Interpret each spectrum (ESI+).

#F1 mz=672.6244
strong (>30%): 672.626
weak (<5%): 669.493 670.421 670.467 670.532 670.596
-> The ion is C42H83NNaO3+. This ion alone may not settle the call. RT 9.6 min.

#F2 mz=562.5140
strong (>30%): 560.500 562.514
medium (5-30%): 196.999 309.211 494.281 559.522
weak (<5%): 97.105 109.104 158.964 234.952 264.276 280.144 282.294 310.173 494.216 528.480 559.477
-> Tentative composition C36H68NO3+. This scan alone may not settle the call. RT 9.6 min.

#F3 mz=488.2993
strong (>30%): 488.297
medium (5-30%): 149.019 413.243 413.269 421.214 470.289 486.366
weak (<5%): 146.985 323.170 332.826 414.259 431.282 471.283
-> Tentative composition C26H43NNaO6+. Likely class: Steroids and steroid derivatives. RT 9.0 min.
Assigned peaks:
149.019 C6H6NaO3+
431.282 C26H39O5+ (H4NNaO lost)
470.289 C26H41NNaO5+ (H2O lost)
488.297 C26H43NNaO6+ precursor

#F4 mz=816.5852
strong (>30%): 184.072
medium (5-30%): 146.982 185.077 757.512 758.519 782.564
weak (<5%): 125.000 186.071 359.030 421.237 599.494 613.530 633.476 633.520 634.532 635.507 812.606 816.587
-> Tentative composition C46H84NNaO7P+. Likely class: Glycerophospholipids. RT 9.0 min.
Assigned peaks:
757.512 C43H75NaO7P+ (C3H9N lost)
816.587 C46H84NNaO7P+ precursor

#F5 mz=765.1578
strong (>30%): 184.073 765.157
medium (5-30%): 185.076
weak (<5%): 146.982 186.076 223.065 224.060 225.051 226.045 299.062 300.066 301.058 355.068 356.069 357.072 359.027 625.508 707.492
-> Reads as siloxane background ion. This scan alone may not settle the call. RT 9.6 min.

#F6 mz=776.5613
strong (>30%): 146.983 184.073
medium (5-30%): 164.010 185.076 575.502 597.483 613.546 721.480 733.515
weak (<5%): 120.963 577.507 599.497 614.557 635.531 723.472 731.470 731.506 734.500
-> Tentative composition C45H79NO7P+. RT 9.1 min.
Assigned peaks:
146.983 C4H4O4P+
164.010 C4H7NO4P+
184.073 C5H15NO4P+
575.502 C37H67O4+
731.506 C43H72O7P+ (C2H7N lost)
733.515 C43H74O7P+ (C2H5N lost)

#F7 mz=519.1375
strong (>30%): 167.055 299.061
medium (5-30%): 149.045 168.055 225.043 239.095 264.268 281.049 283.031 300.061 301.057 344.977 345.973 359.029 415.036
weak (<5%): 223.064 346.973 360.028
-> Reads as siloxane background ion. RT 9.3 min.

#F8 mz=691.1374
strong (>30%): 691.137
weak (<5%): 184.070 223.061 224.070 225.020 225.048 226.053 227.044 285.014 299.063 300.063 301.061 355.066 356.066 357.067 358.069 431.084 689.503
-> Reads as inorganic or metal-containing ion. This scan alone may not settle the call. RT 9.2 min.

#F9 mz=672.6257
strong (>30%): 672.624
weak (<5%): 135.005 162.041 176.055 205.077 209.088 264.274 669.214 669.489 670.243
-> Tentative composition C42H83NNaO3+. This ion alone may not settle the call. RT 9.5 min.

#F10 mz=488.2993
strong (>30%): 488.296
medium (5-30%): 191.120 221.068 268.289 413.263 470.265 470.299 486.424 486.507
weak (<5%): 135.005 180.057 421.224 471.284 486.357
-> The ion is C26H43NNaO6+. This scan alone may not settle the call. RT 9.1 min.

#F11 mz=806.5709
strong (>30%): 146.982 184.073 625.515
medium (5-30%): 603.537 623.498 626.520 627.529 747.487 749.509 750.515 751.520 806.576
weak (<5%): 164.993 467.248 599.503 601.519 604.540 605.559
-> Tentatively the lipid PC 38:6 (C46H80NO8P, [M+H]+). RT 9.1 min.
Assigned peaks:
146.982 C4H4O4P+
184.073 C5H15NO4P+
599.503 C39H67O4+
601.519 C39H69O4+
603.537 C39H71O4+
747.487 C43H72O8P+ (C3H9N lost)
749.509 C43H74O8P+ (C3H7N lost)
751.520 C43H76O8P+ (C3H5N lost)
806.576 C46H81NO8P+ precursor

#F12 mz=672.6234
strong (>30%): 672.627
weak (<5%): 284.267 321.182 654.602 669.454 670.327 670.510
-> Tentative composition C42H83NNaO3+. This ion alone may not settle the call. RT 9.5 min.

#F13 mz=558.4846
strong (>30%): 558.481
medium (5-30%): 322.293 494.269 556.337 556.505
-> Tentative composition C36H64NO3+. This scan alone may not settle the call. RT 9.0 min.

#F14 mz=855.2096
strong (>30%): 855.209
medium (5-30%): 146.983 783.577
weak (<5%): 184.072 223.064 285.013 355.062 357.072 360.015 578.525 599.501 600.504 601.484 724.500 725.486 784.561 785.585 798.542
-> Tentative composition C42H40NaO18+. This scan alone may not settle the call. RT 9.4 min.

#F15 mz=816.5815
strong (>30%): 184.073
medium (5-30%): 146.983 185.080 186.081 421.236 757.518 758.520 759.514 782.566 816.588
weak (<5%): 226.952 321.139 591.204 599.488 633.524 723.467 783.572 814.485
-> Tentative composition C46H84NNaO7P+. This ion alone may not settle the call. RT 9.1 min.
Assigned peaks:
757.518 C43H75NaO7P+ (C3H9N lost)
816.588 C46H84NNaO7P+ precursor

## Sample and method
Source given for the study: animalia
Mass spectrometer: maXis
Preparation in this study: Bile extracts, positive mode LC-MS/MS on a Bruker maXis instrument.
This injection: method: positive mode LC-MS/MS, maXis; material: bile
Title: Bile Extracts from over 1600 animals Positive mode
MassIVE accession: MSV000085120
